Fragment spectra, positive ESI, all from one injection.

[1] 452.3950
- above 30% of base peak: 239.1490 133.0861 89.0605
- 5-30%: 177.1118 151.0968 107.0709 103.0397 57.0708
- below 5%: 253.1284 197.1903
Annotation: [M+NH4]+ of C24H50O6; probably CCCCCCCCCCCCCCOCCOCCOCCOCCOCCO or a near isomer. Class: Organooxygen compounds. Observed at 462 s.
Fragment ions: 239.1490 = C10H23O6+ | 197.1903 = C13H25O+ | 151.0968 = C6H15O4+ | 107.0709 = C4H11O3+ | 103.0397 = C4H7O3+ | 57.0708 = C4H9+
Candidates for C24H50O6 [M+NH4]+, with the chance of each: CCCCCCCCCCCCCCOCCOCCOCCOCCOCCO (75%) | something else (25%)

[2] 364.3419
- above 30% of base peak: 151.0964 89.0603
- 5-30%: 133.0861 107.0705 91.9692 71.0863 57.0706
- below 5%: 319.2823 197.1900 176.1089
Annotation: [M+NH4]+ of C20H42O4; a weak lead is 2-[2-(2-tetradecoxyethoxy)ethoxy]ethanol, CCCCCCCCCCCCCCOCCOCCOCCO or something close to it. Class: Organooxygen compounds. Observed at 456 s.
Fragment ions: 197.1900 = C13H25O+ | 151.0964 = C6H15O4+ | 107.0705 = C4H11O3+ | 71.0863 = C5H11+ | 57.0706 = C4H9+
Candidates for C20H42O4 [M+NH4]+, with the chance of each: 2-[2-(2-tetradecoxyethoxy)ethoxy]ethanol, CCCCCCCCCCCCCCOCCOCCOCCO (58%) | something else (42%)

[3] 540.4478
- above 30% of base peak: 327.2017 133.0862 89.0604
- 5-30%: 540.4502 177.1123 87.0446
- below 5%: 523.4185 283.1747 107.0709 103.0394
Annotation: [M+NH4]+ of C28H58O8; a weak lead is CCCCCCCCCCCCCCOCCOCCOCCOCCOCCOCCOCCO or something close to it. Class: Organooxygen compounds. Observed at 483 s.
Fragment ions: 540.4502 = C28H62NO8+ precursor | 327.2017 = C14H31O8+ | 87.0446 = C4H7O2+
Candidates for C28H58O8 [M+NH4]+, with the chance of each: CCCCCCCCCCCCCCOCCOCCOCCOCCOCCOCCOCCO (61%) | something else (39%)

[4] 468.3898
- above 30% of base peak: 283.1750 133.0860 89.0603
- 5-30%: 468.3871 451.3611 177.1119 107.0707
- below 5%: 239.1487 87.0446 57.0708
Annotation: Ion C24H54NO7+, likely [M+NH4]+ of C24H50O7; structure open. Class: Organooxygen compounds. Observed at 470 s.
Fragment ions: 468.3871 = C24H54NO7+ precursor | 283.1750 = C12H27O7+ | 239.1487 = C10H23O6+ | 107.0707 = C4H11O3+
Candidates for C24H50O7 [M+NH4]+, with the chance of each: Hexaethylene glycol monododecyl ether, CCCCCCCCCCCCOCCOCCOCCOCCOCCOCCO (38%) | CCCCCCCCCCC(C)OCCOCCOCCOCCOCCOCCO (in silico) (5%) | something else (57%)

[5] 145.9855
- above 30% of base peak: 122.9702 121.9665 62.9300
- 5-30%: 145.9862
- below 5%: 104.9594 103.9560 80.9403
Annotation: Likely inorganic or metal-containing ion. Observed at 484 s.

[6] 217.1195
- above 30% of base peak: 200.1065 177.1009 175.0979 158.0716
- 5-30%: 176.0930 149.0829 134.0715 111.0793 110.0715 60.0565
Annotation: Ion C10H13N6+, likely [M+H]+ of C10H12N6; structure open. This scan alone may not settle the call. Observed at 483 s.
Fragment ions: 177.1009 = C8H11N5+• | 176.0930 = C8H10N5+ | 175.0979 = C9H11N4+ | 158.0716 = C9H8N3+ | 149.0829 = C7H9N4+ | 134.0715 = C7H8N3+ | 110.0715 = C5H8N3+
Candidates for C10H12N6 [M+H]+, with the chance of each: 2-N-(4-methylphenyl)-1,3,5-triazine-2,4,6-triamine, Cc1ccc(Nc2nc(N)nc(N)n2)cc1 (9%) | 2-N-(3-methylphenyl)-1,3,5-triazine-2,4,6-triamine, Cc1cccc(Nc2nc(N)nc(N)n2)c1 (3%) | something else (88%)

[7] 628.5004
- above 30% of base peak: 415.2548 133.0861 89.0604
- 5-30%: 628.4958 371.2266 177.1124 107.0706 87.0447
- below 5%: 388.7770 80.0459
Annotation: [M+NH4]+ of C32H66O10; a weak lead is CCCCCCCCCCCCCCOCCOCCOCCOCCOCCOCCOCCOCCOCCO or something close to it. Class: Organooxygen compounds. Observed at 469 s.
Fragment ions: 628.4958 = C32H70NO10+ precursor | 415.2548 = C18H39O10+ | 371.2266 = C16H35O9+ | 177.1124 = C8H17O4+ | 133.0861 = C6H13O3+ | 107.0706 = C4H11O3+ | 89.0604 = C4H9O2+ | 87.0447 = C4H7O2+
Candidates for C32H66O10 [M+NH4]+, with the chance of each: CCCCCCCCCCCCCCOCCOCCOCCOCCOCCOCCOCCOCCOCCO (64%) | something else (36%)

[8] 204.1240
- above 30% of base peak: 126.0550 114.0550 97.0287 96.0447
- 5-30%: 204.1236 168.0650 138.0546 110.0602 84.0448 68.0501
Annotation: Tentative composition C9H18NO4+. Observed at 486 s.
Fragment ions: 204.1236 = C9H18NO4+ precursor | 138.0546 = C7H8NO2+ | 126.0550 = C6H8NO2+ | 114.0550 = C5H8NO2+ | 110.0602 = C6H8NO+ | 97.0287 = C5H5O2+ | 96.0447 = C5H6NO+ | 84.0448 = C4H6NO+ | 68.0501 = C4H6N+

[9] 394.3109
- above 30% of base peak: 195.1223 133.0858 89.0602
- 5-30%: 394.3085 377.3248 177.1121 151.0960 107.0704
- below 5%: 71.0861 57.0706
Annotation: Tentative composition C27H40NO+. May be an in-source fragment. Some main peaks are unassigned, so the spectrum may be mixed. Observed at 489 s.

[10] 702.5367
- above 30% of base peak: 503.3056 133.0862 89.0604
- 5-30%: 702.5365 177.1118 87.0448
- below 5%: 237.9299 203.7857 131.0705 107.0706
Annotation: Ion C35H76NO12+, likely [M+NH4]+ of C35H72O12; structure open. Class: Organooxygen compounds. Observed at 458 s.
Fragment ions: 702.5365 = C35H76NO12+ precursor | 503.3056 = C22H47O12+ | 177.1118 = C8H17O4+ | 133.0862 = C6H13O3+ | 89.0604 = C4H9O2+ | 87.0448 = C4H7O2+
Candidates for C35H72O12 [M+NH4]+, with the chance of each: CCCCCCCCCCCCCOCCOCCOCCOCCOCCOCCOCCOCCOCCOCCOCCO (46%) | CC(C)CCCCCCCCCCOCCOCCOCCOCCOCCOCCOCCOCCOCCOCCOCCO (4%) | something else (50%)

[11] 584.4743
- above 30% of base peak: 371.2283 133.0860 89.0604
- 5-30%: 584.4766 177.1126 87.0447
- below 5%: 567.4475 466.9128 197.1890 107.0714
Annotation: [M+NH4]+ of C30H62O9; a weak lead is CCCCCCCCCCCCCCOCCOCCOCCOCCOCCOCCOCCOCCO or something close to it. Class: Organooxygen compounds. Observed at 468 s.
Fragment ions: 584.4766 = C30H66NO9+ precursor | 567.4475 = C30H63O9+ | 371.2283 = C16H35O9+ | 177.1126 = C8H17O4+ | 133.0860 = C6H13O3+ | 107.0714 = C4H11O3+ | 89.0604 = C4H9O2+ | 87.0447 = C4H7O2+
Candidates for C30H62O9 [M+NH4]+, with the chance of each: CCCCCCCCCCCCCCOCCOCCOCCOCCOCCOCCOCCOCCO (62%) | something else (38%)

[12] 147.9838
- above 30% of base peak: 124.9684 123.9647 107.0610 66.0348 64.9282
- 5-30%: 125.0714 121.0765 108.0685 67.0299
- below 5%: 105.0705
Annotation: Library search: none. No formula scored well. Observed at 458 s.

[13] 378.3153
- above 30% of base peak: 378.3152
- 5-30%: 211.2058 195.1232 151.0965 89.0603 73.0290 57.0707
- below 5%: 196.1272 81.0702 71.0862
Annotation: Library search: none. No formula scored well. By mass alone: 89.0603 C4H9O2+, 81.0702 C6H9+, 73.0290 C3H5O2+, 71.0862 C5H11+, 57.0707 C4H9+. Commonly read as 89.0603 (polyethylene glycol unit), though other structures fit. Observed at 475 s.

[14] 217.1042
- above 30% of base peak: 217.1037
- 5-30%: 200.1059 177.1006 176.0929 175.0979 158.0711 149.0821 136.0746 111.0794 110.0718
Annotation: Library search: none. No formula scored well. Observed at 473 s.

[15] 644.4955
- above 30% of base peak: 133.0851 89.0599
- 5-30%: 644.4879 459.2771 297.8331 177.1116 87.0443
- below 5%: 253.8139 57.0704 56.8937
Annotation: Ion C32H70NO11+, likely [M+NH4]+ of C32H66O11; structure open. Observed at 465 s.
Fragment ions: 177.1116 = C8H17O4+ | 89.0599 = C4H9O2+ | 87.0443 = C4H7O2+ | 57.0704 = C4H9+
Candidates for C32H66O11 [M+NH4]+, with the chance of each: CCCCCCCCCCCCOCCOCCOCCOCCOCCOCCOCCOCCOCCOCCO (37%) | CC(C)CC(C)CC(CC(C)C)OCCOCCOCCOCCOCCOCCOCCOCCOCCOCCO (6%) | CCCCCCCCCCC(C)OCCOCCOCCOCCOCCOCCOCCOCCOCCOCCO (in silico) (4%) | something else (53%)

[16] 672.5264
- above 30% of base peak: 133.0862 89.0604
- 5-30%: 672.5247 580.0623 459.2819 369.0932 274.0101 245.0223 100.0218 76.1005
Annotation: Ion C34H74NO11+, likely [M+NH4]+ of C34H70O11; structure open. Class: Organooxygen compounds. Observed at 484 s.
Fragment ions: 672.5247 = C34H74NO11+ precursor | 459.2819 = C20H43O11+ | 133.0862 = C6H13O3+ | 89.0604 = C4H9O2+
Candidates for C34H70O11 [M+NH4]+, with the chance of each: CCCCCCCCCCCCCCOCCOCCOCCOCCOCCOCCOCCOCCOCCOCCO (28%) | CCCCCCCCCCCCC(C)OCCOCCOCCOCCOCCOCCOCCOCCOCCOCCO (in silico) (5%) | something else (67%)

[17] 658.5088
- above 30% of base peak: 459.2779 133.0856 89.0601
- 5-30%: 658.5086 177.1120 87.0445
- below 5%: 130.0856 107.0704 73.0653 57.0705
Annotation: Ion C33H72NO11+, likely [M+NH4]+ of C33H68O11; structure open. Class: Organooxygen compounds. Observed at 486 s.
Fragment ions: 658.5086 = C33H72NO11+ precursor | 177.1120 = C8H17O4+ | 133.0856 = C6H13O3+ | 107.0704 = C4H11O3+ | 89.0601 = C4H9O2+ | 87.0445 = C4H7O2+
Candidates for C33H68O11 [M+NH4]+, with the chance of each: C13-Alcohol-10-ethoxylate, CCCCCCCCCCCCCOCCOCCOCCOCCOCCOCCOCCOCCOCCOCCO (23%) | CCCCCCCCCCCC(C)OCCOCCOCCOCCOCCOCCOCCOCCOCCOCCO (20%) | CC(C)CCCCCCCCCCOCCOCCOCCOCCOCCOCCOCCOCCOCCOCCO (5%) | something else (52%)

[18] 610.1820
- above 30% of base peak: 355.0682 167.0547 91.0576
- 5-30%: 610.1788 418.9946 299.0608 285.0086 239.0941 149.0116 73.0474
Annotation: Likely siloxane background ion. Observed at 474 s.

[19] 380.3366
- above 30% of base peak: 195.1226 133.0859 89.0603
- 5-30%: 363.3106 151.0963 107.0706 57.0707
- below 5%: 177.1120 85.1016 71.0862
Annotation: [M+NH4]+ of C20H42O5; a weak lead is 3,6,9,12-Tetraoxatetracosan-1-ol, CCCCCCCCCCCCOCCOCCOCCOCCO or something close to it. Class: Organooxygen compounds. Observed at 477 s.
Fragment ions: 363.3106 = C20H43O5+ | 195.1226 = C8H19O5+ | 151.0963 = C6H15O4+ | 107.0706 = C4H11O3+ | 71.0862 = C5H11+ | 57.0707 = C4H9+
Candidates for C20H42O5 [M+NH4]+, with the chance of each: 3,6,9,12-Tetraoxatetracosan-1-ol, CCCCCCCCCCCCOCCOCCOCCOCCO (69%) | 2-[2-[2-(2-dodecan-2-yloxyethoxy)ethoxy]ethoxy]ethanol, CCCCCCCCCCC(C)OCCOCCOCCOCCO (9%) | 2-[2-[2-(2-dodecan-3-yloxyethoxy)ethoxy]ethoxy]ethanol, CCCCCCCCCC(CC)OCCOCCOCCOCCO (6%) | something else (16%)

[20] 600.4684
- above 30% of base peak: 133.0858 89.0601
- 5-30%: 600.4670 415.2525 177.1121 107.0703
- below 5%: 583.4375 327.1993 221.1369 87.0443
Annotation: [M+NH4]+ of C30H62O10; probably Polidocanol, CCCCCCCCCCCCOCCOCCOCCOCCOCCOCCOCCOCCOCCO or a near isomer. Class: Organooxygen compounds. Observed at 472 s.
Fragment ions: 600.4670 = C30H66NO10+ precursor | 415.2525 = C18H39O10+ | 177.1121 = C8H17O4+ | 133.0858 = C6H13O3+ | 107.0703 = C4H11O3+ | 89.0601 = C4H9O2+ | 87.0443 = C4H7O2+
Candidates for C30H62O10 [M+NH4]+, with the chance of each: Polidocanol, CCCCCCCCCCCCOCCOCCOCCOCCOCCOCCOCCOCCOCCO (85%) | something else (15%)

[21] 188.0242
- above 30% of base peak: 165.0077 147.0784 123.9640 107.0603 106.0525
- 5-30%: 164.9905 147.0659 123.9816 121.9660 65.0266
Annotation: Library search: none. No formula scored well. Observed at 474 s.

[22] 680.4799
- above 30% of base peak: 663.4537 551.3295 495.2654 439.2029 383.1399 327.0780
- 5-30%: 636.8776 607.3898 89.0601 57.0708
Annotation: [M+NH4]+ of C42H63O4P, probably Tris(2,4-di-tert-butylphenyl)phosphate, CC(C)(C)c1ccc(OP(=O)(Oc2ccc(C(C)(C)C)cc2C(C)(C)C)Oc2ccc(C(C)(C)C)cc2C(C)(C)C)c(C(C)(C)C)c1. Observed at 481 s.
Fragment ions: 663.4537 = C42H64O4P+ | 607.3898 = C38H56O4P+ | 551.3295 = C34H48O4P+ | 495.2654 = C30H40O4P+ | 439.2029 = C26H32O4P+ | 383.1399 = C22H24O4P+ | 327.0780 = C18H16O4P+ | 57.0708 = C4H9+
Candidates for C42H63O4P [M+NH4]+, with the chance of each: Tris(2,4-di-tert-butylphenyl)phosphate, CC(C)(C)c1ccc(OP(=O)(Oc2ccc(C(C)(C)C)cc2C(C)(C)C)Oc2ccc(C(C)(C)C)cc2C(C)(C)C)c(C(C)(C)C)c1 (83%) | something else (17%)

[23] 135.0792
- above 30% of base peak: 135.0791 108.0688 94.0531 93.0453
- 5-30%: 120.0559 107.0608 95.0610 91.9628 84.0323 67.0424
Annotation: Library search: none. No formula scored well. Neutral losses: HCN to 108.0688. By mass alone: 107.0608 C6H7N2+, 95.0610 C5H7N2+, 93.0453 C5H5N2+. Observed at 456 s.

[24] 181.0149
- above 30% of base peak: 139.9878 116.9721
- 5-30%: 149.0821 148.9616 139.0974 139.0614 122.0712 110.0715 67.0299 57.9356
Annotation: Probably not a sample metabolite as such: nickel adduct ion, NiC6H9N3+. Observed at 459 s.

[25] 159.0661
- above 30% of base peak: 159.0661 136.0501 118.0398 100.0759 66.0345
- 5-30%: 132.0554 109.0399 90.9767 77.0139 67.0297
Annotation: Tentative composition C8H7N4+. Observed at 486 s.
Fragment ions: 159.0661 = C8H7N4+ precursor | 132.0554 = C7H6N3+ | 118.0398 = C6H4N3+ | 77.0139 = C4HN2+ | 67.0297 = C3H3N2+ | 66.0345 = C4H4N+

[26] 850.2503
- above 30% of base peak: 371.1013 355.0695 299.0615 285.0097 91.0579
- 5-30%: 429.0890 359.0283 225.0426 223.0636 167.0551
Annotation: Likely siloxane background ion. Observed at 454 s.

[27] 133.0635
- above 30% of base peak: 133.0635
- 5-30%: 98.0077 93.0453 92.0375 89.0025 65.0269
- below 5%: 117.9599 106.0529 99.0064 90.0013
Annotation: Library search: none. No formula scored well. Neutral losses: HCN to 106.0529. By mass alone: 93.0453 C5H5N2+. Observed at 455 s.

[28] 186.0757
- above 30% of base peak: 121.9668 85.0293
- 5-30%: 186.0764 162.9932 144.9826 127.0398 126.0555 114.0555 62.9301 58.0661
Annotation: Ion formula C8H12NO4+; adduct and structure open. Another ion of the same compound would help confirm this. Observed at 492 s.

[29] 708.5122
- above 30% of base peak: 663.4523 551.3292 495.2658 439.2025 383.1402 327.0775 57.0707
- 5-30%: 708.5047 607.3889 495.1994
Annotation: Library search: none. Formula candidates: C37H76NO7P2+ 0.10. By mass alone: 57.0707 C4H9+. Observed at 480 s.

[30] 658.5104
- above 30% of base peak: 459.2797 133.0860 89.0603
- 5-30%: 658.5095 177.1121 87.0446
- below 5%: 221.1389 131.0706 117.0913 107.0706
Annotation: Ion C33H72NO11+, likely [M+NH4]+ of C33H68O11; structure open. Class: Organooxygen compounds. Observed at 455 s.
Fragment ions: 658.5095 = C33H72NO11+ precursor | 459.2797 = C20H43O11+ | 177.1121 = C8H17O4+ | 133.0860 = C6H13O3+ | 89.0603 = C4H9O2+ | 87.0446 = C4H7O2+
Candidates for C33H68O11 [M+NH4]+, with the chance of each: C13-Alcohol-10-ethoxylate, CCCCCCCCCCCCCOCCOCCOCCOCCOCCOCCOCCOCCOCCOCCO (23%) | CCCCCCCCCCCC(C)OCCOCCOCCOCCOCCOCCOCCOCCOCCOCCO (20%) | CC(C)CCCCCCCCCCOCCOCCOCCOCCOCCOCCOCCOCCOCCOCCO (5%) | something else (52%)

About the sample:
Species: Solanum tuberosum
Instrument: Orbitrap
Material: tuber skin (periderm)
Extract: methanol with 1% acetic acid
Keywords: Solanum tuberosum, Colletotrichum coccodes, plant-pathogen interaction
